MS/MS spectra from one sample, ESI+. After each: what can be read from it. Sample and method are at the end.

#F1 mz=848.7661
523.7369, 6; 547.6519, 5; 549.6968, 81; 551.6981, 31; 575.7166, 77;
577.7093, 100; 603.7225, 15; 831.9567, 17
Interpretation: Ion formula probably C53H102NO6+. It comes off at 4255 s.

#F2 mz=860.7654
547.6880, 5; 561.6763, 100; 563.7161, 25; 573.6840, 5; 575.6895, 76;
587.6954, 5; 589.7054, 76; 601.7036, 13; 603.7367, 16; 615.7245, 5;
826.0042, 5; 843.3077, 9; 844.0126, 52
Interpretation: The ion is C54H102NO6+. A better scan would help confirm this. It comes off at 4225 s.

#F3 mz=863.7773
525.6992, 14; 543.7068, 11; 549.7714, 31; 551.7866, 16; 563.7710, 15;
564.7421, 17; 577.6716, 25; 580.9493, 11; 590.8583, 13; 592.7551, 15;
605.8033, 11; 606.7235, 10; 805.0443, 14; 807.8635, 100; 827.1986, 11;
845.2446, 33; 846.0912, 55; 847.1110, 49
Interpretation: Ion formula probably C53H103N2O6+. This ion alone may not settle the call. It comes off at 4242 s.

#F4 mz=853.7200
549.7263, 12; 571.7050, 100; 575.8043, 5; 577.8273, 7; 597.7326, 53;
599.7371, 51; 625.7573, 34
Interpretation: The ion is C53H98NaO6+. A better scan would help confirm this. It comes off at 4245 s.

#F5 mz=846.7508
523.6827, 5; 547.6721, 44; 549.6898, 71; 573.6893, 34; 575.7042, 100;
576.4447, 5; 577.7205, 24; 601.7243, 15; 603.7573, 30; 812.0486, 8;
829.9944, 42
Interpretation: The ion is C53H100NO6+. A better scan would help confirm this. It comes off at 4219 s.

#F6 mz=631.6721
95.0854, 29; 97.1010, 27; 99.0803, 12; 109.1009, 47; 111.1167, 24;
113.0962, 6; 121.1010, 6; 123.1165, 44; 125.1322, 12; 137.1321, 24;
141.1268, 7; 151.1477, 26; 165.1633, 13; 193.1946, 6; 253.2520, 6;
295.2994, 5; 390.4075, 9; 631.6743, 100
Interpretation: Ion formula probably C44H87O+. Estimated probability 0.59. It comes off at 4230 s.
Fragment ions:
m/z 95.0854 C7H11+
m/z 97.1010 C7H13+
m/z 99.0803 C6H11O+
m/z 109.1009 C8H13+
m/z 111.1167 C8H15+
m/z 113.0962 C7H13O+
m/z 121.1010 C9H13+
m/z 123.1165 C9H15+
m/z 125.1322 C9H17+
m/z 137.1321 C10H17+
m/z 141.1268 C9H17O+
m/z 151.1477 C11H19+
m/z 165.1633 C12H21+
m/z 193.1946 C14H25+
m/z 253.2520 C17H33O+
m/z 295.2994 C20H39O+
m/z 631.6743 C44H87O+ precursor

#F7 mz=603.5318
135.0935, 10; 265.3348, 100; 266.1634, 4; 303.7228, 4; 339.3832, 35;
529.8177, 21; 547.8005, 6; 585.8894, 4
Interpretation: Ion formula probably C39H71O4+. A better scan would help confirm this. It comes off at 4248 s.

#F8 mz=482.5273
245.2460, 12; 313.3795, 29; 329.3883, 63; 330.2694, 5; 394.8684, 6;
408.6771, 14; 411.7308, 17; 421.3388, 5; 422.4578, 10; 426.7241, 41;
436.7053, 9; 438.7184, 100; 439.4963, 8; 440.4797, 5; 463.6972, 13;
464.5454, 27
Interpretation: The ion is C32H68NO+. A better scan would help confirm this. It comes off at 4226 s.

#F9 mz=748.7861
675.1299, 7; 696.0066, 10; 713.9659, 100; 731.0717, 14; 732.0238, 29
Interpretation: Ion formula probably C50H102NO2+. A better scan would help confirm this. Much of the strong signal is not assigned to this ion. It comes off at 4253 s.

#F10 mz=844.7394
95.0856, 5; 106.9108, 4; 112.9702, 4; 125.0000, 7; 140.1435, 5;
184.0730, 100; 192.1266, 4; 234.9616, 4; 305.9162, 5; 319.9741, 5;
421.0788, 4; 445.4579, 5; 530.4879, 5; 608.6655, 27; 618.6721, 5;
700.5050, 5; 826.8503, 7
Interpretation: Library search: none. No confident formula. Fragments with one fitting formula: 140.1435 C9H18N+, 95.0856 C7H11+. It comes off at 4250 s.

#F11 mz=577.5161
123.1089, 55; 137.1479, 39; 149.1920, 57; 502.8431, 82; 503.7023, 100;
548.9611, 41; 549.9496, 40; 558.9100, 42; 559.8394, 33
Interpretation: The ion is C37H69O4+. A better scan would help confirm this. It comes off at 4243 s.

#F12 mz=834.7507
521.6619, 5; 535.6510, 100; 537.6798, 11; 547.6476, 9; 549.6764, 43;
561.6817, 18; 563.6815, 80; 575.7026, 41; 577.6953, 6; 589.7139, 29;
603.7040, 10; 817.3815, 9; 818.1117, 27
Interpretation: Ion formula probably C52H100NO6+. It comes off at 4217 s.

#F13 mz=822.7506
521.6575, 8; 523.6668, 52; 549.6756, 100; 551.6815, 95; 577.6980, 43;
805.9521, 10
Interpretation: The ion is C51H100NO6+. A better scan would help confirm this. It comes off at 4252 s.

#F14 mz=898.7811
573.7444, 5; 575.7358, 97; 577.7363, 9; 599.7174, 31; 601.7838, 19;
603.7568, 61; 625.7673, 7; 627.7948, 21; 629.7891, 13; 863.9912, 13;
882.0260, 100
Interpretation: Ion formula probably C57H104NO6+. It comes off at 4238 s.

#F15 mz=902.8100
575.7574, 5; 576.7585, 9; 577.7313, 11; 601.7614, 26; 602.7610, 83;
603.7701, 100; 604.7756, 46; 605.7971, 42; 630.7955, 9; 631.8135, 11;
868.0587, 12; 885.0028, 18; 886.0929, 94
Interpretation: Ion formula probably C57H108NO6+. It comes off at 4253 s.

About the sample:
Organism or sample type: Homo sapiens
MS platform: LTQ Orbitrap Velos
This injection: material: primary human airway epithelial cells; method: lipidomics LC-MS/MS positive mode, HSS T3 column, LTQ Orbitrap Velos; treatment: icMERS-CoV infection; time: 12 h
Title: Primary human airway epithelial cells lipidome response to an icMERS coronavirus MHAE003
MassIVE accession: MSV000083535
